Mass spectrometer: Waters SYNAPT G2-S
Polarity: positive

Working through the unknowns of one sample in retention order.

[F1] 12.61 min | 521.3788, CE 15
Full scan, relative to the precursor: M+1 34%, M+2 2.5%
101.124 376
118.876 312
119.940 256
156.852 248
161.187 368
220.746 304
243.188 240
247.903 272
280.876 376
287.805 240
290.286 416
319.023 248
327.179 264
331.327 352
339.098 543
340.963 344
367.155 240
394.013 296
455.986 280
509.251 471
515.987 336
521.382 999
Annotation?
Tentative composition C29H54NaO6+. A better scan would help confirm this. Some main peaks are unassigned, so the spectrum may be mixed.

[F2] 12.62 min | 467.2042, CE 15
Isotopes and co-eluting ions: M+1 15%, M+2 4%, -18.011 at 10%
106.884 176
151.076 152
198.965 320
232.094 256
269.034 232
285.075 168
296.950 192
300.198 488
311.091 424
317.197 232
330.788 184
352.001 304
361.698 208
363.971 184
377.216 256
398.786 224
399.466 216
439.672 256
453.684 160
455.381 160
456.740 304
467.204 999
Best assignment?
Candidate ion formulas, none certain: C23H32KN4O4+ (score 0.45, explains 44%). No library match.

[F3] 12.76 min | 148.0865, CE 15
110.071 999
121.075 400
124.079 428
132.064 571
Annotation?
C8H10N3+; most likely C8H9N3 as [M+H]+. No structure assigned. Estimated probability 0.75. The spectrum may be mixed.
Ranked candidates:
- 1,3,5-triazacycloundeca-1,4,6,8,10-pentaene, C1=CC=CN=CNC=NC=C1 as [M+H]+: 0.30
- 1-prop-2-ynylpyridin-1-ium-3,4-diamine, C#CC[n+]1ccc(N)c(N)c1 as [M]+: 0.04
- 5-methyl-N-prop-2-ynylpyrimidin-2-amine, C#CCNc1ncc(C)cn1 as [M+H]+: 0.03
- other: 0.63
Peaks:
- 110.071 C5H8N3+ (loss of C3H2)
- 121.075 C7H9N2+ (loss of HCN)
